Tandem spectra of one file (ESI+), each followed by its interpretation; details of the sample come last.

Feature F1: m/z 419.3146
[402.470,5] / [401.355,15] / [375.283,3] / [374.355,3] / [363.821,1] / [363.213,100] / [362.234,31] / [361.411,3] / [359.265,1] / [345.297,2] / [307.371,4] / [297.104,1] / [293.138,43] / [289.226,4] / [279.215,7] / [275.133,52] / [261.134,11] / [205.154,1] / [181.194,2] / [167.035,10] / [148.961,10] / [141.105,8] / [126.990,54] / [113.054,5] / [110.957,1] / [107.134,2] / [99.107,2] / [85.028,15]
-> Tentative composition C26H43O4+. A better scan would help confirm this. Much of the strong signal is not assigned to this ion. Retention 2297 s.

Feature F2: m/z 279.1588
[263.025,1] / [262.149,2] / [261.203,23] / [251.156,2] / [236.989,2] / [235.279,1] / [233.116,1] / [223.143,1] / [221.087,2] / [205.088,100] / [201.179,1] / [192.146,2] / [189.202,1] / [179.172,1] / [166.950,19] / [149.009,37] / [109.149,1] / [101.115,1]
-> Tentative composition C16H23O4+. Much of the strong signal is not assigned to this ion. Retention 2298 s.

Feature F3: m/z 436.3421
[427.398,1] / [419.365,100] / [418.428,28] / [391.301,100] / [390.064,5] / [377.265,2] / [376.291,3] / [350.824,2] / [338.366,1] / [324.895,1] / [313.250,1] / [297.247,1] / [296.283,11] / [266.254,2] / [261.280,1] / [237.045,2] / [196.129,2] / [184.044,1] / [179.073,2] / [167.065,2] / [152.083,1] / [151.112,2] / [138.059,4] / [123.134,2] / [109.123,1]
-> Tentative composition C26H46NO4+. A better scan would help confirm this. Much of the strong signal is not assigned to this ion. Retention 2300 s.

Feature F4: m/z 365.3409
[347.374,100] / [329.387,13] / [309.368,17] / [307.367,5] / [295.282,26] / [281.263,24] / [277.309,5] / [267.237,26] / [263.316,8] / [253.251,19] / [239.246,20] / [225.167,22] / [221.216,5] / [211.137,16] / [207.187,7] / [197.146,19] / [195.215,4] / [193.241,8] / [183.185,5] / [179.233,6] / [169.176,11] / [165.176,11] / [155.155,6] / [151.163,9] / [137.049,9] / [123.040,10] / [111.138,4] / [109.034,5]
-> Ion formula C24H45O2+; adduct and structure open. A better scan would help confirm this. Much of the strong signal is not assigned to this ion. Retention 2314 s.

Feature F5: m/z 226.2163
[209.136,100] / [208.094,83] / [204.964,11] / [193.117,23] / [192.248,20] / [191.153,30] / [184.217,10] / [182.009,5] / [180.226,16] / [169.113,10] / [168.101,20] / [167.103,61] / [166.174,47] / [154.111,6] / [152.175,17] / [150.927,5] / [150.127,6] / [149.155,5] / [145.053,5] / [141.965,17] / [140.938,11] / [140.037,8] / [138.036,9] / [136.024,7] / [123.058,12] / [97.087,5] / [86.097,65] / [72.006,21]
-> Tentative composition C14H28NO+. A better scan would help confirm this. Much of the strong signal is not assigned to this ion. Retention 2319 s.

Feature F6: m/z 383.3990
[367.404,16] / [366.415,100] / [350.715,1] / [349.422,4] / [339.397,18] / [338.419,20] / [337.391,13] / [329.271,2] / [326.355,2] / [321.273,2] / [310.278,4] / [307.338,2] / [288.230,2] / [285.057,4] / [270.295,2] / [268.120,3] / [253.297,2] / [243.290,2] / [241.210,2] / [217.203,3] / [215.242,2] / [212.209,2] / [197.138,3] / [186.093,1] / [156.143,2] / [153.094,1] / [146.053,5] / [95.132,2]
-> Ion formula C24H51N2O+; adduct and structure open. A better scan would help confirm this. Much of the strong signal is not assigned to this ion. Retention 2331 s.

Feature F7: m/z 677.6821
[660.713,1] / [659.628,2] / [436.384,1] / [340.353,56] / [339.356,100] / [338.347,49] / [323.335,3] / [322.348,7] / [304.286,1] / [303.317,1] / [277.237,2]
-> Tentative composition C44H87N2O2+. The selected precursor is its M+2 isotope peak. Retention 2334 s.

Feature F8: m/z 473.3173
[473.317,26] <C29H46O3P+ precursor> / [417.255,100] <C25H38O3P+ (C4H8 lost)> / [361.192,85] <C21H30O3P+ (C8H16 lost)> / [356.389,2] / [305.130,24] <C17H22O3P+ (C12H24 lost)> / [267.150,2] / [249.067,3]
-> Likely formula C29H45O3P ([M+H]+, ion C29H46O3P+). Likely class: Benzene and substituted derivatives. Estimated probability 0.70. Retention 2334 s.
Ranked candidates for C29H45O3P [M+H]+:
- CC(C)(C)c1ccc(OP(C)(=O)Oc2ccc(C(C)(C)C)cc2C(C)(C)C)c(C(C)(C)C)c1: 0.30
- bis(2,4-ditert-butylphenyl) methyl phosphite, COP(Oc1ccc(C(C)(C)C)cc1C(C)(C)C)Oc1ccc(C(C)(C)C)cc1C(C)(C)C: 0.11
- Cc1cc(C(C)(C)C)c(OP(O)Oc2ccc(C(C)(C)C)cc2C(C)(C)C)c(C(C)(C)C)c1: 0.04
- Cc1cc(C(C)(C)C)cc(C(C)(C)C)c1OP(O)Oc1ccc(C(C)(C)C)cc1C(C)(C)C: 0.03
- not listed: 0.52

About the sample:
Species: Homo sapiens
MS platform: LTQ Orbitrap Velos
Method: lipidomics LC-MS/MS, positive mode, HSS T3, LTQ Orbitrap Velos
Treatment: mock infection (no virus)
Material: primary lung fibroblasts
Time: 0 h
Data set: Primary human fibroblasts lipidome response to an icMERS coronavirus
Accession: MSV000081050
